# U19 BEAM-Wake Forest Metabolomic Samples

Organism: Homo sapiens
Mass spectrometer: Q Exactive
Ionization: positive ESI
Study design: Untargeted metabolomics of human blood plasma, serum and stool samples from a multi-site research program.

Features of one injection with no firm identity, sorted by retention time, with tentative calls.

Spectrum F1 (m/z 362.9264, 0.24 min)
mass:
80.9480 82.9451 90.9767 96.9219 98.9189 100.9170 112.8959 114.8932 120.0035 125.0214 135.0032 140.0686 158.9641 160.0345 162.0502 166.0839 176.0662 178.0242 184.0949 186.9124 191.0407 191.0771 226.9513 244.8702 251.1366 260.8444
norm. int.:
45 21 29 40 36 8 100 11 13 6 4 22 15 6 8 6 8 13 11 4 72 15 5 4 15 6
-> Reads as inorganic or metal-containing ion. A better scan would help confirm this. (p = 0.78)

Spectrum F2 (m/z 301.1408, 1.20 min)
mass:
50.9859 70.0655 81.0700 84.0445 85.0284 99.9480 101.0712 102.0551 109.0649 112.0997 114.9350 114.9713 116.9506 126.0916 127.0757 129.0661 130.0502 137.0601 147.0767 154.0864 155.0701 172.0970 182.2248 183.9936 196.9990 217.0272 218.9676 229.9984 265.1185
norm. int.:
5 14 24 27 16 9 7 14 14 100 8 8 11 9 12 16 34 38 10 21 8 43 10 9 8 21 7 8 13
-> Ion C13H21N2O6+, likely [M+H]+ of C13H20N2O6; structure open. (p = 0.73)

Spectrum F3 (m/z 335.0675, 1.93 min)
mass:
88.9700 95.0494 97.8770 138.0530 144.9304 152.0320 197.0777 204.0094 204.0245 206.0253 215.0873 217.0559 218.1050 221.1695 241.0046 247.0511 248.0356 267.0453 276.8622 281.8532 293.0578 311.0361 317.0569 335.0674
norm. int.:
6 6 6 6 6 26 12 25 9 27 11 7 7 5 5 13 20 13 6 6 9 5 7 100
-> Mass differences fit H2O to 317.0569, C2H2O to 293.0578, C5H7NO3 to 206.0253. [M+Na]+ of C13H16N2O5S; best candidate, uncertain: Acetaminophen mercapturate, CC(=O)Nc1ccc(O)c(SCC(NC(C)=O)C(=O)O)c1. A better scan would help confirm this. (p = 0.62).
Ranked candidates for C13H16N2O5S [M+Na]+: Acetaminophen mercapturate, CC(=O)Nc1ccc(O)c(SCC(NC(C)=O)C(=O)O)c1, p=0.62; none of these, p=0.38

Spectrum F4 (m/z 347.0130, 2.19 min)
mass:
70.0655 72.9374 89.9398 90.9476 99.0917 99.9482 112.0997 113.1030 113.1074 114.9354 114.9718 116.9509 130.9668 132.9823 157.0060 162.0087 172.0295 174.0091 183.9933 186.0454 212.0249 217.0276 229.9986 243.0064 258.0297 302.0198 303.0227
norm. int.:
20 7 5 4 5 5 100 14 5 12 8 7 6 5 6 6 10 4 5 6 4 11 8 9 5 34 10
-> Reads as iron adduct ion (FeC7H17NO11+). (p = 0.68)

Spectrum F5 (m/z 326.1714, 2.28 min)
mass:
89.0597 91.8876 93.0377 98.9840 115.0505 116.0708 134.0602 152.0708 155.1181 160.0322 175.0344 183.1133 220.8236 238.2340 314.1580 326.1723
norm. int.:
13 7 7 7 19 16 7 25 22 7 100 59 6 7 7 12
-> Small ions: 155.1181 C8H15N2O+, 152.0708 C8H10NO2+, 115.0505 C4H7N2O2+. Formula: undetermined. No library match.

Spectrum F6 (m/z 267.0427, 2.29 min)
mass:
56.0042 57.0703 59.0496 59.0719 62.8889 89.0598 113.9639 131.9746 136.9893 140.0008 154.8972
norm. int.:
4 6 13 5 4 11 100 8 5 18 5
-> Small ions: 59.0496 C3H7O+, 57.0703 C4H9+. Formula: undetermined. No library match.

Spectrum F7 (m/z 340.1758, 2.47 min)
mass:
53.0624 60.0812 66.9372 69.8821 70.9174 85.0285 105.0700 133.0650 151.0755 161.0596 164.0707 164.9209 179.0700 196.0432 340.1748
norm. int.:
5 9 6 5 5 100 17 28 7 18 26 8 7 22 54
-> Tentatively the lipid CAR 10:4;O2 (C17H25NO6, [M+H]+). (p = 0.51)

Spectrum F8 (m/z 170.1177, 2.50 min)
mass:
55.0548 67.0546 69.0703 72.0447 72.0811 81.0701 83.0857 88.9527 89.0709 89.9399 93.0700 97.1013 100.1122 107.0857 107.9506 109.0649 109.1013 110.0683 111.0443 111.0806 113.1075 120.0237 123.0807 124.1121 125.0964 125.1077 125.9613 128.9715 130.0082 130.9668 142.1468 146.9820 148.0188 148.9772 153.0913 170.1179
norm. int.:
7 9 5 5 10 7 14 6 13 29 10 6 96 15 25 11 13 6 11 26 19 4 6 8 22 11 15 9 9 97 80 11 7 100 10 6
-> Mass differences fit NH3 to 153.0913, CH3NO to 125.0964, C3H9N to 111.0443. Ion formula probably C9H16NO2+. A better scan would help confirm this. Much of the strong signal is not assigned to this ion.

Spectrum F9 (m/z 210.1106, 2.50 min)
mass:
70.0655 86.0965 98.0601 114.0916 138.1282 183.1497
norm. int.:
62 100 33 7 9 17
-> Ion formula probably C9H17NNaO3+. This ion alone may not settle the call. (p = 0.84)

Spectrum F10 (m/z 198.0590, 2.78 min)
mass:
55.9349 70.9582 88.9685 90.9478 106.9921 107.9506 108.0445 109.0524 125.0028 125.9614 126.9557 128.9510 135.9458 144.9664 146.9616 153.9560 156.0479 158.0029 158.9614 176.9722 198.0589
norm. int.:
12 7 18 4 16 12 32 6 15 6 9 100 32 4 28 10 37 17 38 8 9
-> Mass differences fit C2H2O to 156.0479. Ion formula probably C9H12NO2S+. Much of the strong signal is not assigned to this ion.

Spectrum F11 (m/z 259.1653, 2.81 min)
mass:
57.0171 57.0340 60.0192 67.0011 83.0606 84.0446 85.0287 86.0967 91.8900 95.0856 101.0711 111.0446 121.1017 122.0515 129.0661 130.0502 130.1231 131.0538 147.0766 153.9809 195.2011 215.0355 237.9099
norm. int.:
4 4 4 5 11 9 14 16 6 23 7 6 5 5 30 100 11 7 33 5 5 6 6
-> Mass differences fit C5H7NO3 to 130.1231. Tentatively 4-methylhexanoylglutamine, CCC(C)CCC(=O)NC(CCC(N)=O)C(=O)O or a related isomer (C12H22N2O4, [M+H]+). Class: Carboxylic acids and derivatives. (p = 0.52).
Ranked candidates for C12H22N2O4 [M+H]+: Gln-C7:0, CCCCCCC(=O)NC(CCC(N)=O)C(=O)O, p=0.30; 4-methylhexanoylglutamine, CCC(C)CCC(=O)NC(CCC(N)=O)C(=O)O, p=0.14; CC(C)CCCC(=O)NC(CCC(N)=O)C(=O)O (in silico), p=0.04; none of these, p=0.52

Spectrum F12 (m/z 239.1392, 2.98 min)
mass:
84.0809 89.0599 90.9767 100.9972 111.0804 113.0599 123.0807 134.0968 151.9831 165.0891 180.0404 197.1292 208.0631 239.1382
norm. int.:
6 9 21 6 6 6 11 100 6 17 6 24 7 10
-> Mass differences fit C2H2O to 197.1292. Ion formula probably C12H19N2O3+. (p = 0.72).
Ranked candidates for C12H18N2O3 [M+H]+: CC(=O)NC(CCCCn1cccc1)C(=O)O (in silico), p=0.17; none of these, p=0.83

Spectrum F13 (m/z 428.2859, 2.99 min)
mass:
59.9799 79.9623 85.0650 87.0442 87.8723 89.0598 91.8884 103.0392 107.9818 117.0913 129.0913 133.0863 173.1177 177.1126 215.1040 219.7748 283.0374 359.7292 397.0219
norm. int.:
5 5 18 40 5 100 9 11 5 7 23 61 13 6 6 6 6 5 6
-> [M+NH4]+ of C19H38O9; best candidate, uncertain: C=CCOCCOCCOCCOCCOCCOCCOCCOCCO. Class: Organooxygen compounds. (p = 0.60).
Ranked candidates for C19H38O9 [M+NH4]+: C=CCOCCOCCOCCOCCOCCOCCOCCOCCO, p=0.60; C=C(C)OCCOCCOCCOCCOCCOCCOCCOCCO, p=0.05; none of these, p=0.35

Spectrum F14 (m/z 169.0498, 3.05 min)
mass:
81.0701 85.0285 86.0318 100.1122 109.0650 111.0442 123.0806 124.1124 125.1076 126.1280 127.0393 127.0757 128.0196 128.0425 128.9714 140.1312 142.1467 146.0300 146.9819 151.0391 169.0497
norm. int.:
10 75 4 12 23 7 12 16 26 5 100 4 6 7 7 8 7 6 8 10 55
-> Mass differences fit H2O to 151.0391, C2H2O to 127.0393. Ion formula probably C8H9O4+. (p = 0.81)

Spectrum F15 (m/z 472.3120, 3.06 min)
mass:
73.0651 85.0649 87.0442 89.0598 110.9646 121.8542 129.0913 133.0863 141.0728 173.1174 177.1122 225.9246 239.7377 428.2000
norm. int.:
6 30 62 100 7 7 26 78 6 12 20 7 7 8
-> [M+NH4]+ of C21H42O10; best candidate, uncertain: C=CCOCCOCCOCCOCCOCCOCCOCCOCCOCCO. Class: Organooxygen compounds. (p = 0.61).
Ranked candidates for C21H42O10 [M+NH4]+: C=CCOCCOCCOCCOCCOCCOCCOCCOCCOCCO, p=0.61; none of these, p=0.39

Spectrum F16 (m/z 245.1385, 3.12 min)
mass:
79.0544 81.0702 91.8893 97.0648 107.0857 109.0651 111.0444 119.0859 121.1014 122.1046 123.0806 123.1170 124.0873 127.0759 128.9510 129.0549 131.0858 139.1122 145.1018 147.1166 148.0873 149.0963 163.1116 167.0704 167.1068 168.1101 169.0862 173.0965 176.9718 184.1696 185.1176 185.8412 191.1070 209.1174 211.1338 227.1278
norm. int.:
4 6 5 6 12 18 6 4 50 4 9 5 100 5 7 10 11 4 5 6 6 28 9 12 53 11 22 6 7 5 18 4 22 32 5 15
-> Mass differences fit H2O to 227.1278, 2 H2O to 209.1174, 3 H2O to 191.1070, C2H4O2 to 185.1176. Ion C12H21O5+, likely [M+H]+ of C12H20O5; structure open. (p = 0.73)
